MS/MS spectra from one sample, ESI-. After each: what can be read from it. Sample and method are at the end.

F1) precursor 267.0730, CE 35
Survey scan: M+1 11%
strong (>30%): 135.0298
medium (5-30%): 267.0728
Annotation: [M-H]- of C10H12N4O5, probably Inosine, O=c1nc[nH]c2c1ncn2C1OC(CO)C(O)C1O. (p = 0.74). Observed at 4.8 min.
Peak assignments: 135.0298 = C4H7O5- | 267.0728 = C10H11N4O5- (precursor)
Structure candidates for C10H12N4O5 [M-H]-, most likely first: Inosine, O=c1nc[nH]c2c1ncn2C1OC(CO)C(O)C1O: 0.74 | Allopurinol riboside, OCC1OC(n2ncc3c(O)ncnc32)C(O)C1O: 0.06 | not listed: 0.20

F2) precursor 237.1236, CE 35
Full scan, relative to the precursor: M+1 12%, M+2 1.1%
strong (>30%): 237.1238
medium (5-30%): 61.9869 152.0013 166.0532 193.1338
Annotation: Ion formula probably C12H17N2O3-. This scan alone may not settle the call. Observed at 4.9 min.

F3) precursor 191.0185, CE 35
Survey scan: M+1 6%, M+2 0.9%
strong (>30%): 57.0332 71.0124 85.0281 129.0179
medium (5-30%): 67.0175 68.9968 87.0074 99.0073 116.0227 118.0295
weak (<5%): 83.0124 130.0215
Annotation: Ion formula C6H7O7-; adduct and structure open. Observed at 4.5 min.

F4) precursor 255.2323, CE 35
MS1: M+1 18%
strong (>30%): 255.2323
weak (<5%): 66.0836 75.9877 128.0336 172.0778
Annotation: Ion formula C16H31O2-; adduct and structure open. Observed at 4.6 min.

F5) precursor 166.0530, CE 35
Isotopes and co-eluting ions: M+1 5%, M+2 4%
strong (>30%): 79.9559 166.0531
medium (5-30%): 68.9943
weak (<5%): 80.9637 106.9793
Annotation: Reads as inorganic or metal-containing ion. This scan alone may not settle the call. (p = 0.78). Observed at 4.5 min.

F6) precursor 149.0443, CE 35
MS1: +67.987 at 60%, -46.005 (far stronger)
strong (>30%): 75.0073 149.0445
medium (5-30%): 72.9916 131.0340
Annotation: Ion formula probably C5H9O5-. This scan alone may not settle the call. Observed at 4.7 min.

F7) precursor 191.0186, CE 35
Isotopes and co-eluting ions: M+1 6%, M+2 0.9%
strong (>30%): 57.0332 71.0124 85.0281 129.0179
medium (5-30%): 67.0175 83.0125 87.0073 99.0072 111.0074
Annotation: Ion formula C6H7O7-; adduct and structure open. Observed at 4.9 min.

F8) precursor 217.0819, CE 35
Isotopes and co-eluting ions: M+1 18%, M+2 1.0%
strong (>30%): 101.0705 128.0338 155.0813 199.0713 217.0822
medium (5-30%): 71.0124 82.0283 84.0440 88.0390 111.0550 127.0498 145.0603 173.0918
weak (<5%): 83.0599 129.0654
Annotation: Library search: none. Formula: undetermined. Precursor loses H2O to 199.0713, CO2 to 173.0918, C5H7NO3 to 88.0390. Observed at 4.6 min.

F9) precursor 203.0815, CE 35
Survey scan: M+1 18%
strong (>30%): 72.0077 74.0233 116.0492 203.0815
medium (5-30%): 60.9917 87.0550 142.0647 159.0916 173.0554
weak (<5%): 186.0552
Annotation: Ion formula probably C11H11N2O2-. This spectrum alone may not be enough to confirm it. Observed at 4.9 min.

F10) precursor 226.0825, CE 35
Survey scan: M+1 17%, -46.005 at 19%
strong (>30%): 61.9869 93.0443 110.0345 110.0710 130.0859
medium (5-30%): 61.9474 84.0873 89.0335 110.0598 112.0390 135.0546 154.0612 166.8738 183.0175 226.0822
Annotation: Ion formula probably C9H12N3O4-. This scan alone may not settle the call. Observed at 4.8 min.

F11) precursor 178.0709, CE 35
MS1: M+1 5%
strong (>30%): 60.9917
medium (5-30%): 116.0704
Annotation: Ion formula probably C6H12NO5-. Another ion of the same compound would help confirm this. Observed at 4.7 min.

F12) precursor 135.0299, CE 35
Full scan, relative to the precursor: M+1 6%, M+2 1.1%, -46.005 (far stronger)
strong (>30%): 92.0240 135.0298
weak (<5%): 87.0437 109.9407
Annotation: Ion formula C4H7O5-; adduct and structure open. Another ion of the same compound would help confirm this. Observed at 4.7 min.

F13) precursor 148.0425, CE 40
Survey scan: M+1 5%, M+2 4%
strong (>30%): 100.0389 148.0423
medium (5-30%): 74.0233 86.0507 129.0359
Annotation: Ion formula probably C5H8NO4-. What was isolated is the M+2 isotope of that ion. Observed at 4.8 min.

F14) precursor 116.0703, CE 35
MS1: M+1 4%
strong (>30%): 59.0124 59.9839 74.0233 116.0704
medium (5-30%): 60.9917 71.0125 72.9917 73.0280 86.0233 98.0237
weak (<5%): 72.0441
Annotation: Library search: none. Formula: undetermined. Precursor loses C3H6 to 74.0233, C2H7N to 71.0125. Observed at 4.8 min.

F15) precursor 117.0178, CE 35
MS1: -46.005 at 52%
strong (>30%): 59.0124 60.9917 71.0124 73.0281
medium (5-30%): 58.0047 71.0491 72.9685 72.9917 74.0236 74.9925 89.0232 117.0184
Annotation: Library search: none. Formula: undetermined. Precursor loses CO to 89.0232, CO2 to 73.0281, CH2O2 to 71.0124. Observed at 4.5 min.

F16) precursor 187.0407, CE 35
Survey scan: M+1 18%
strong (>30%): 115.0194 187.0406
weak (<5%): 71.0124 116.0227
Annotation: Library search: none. Formula candidates: C11H7O3- (score 0.27, explains 53%). Observed at 4.5 min.

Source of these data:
Sample origin: Mus musculus
Instrument: Thermo Q Exactive Orbitrap
Genotype: Akita diabetic dam
Material: fetal brain
Time: embryonic day 18
Health: diabetic pregnancy (hyperglycemic)
Treatment: 13C-glucose infusion of dam for 3 hours
Sample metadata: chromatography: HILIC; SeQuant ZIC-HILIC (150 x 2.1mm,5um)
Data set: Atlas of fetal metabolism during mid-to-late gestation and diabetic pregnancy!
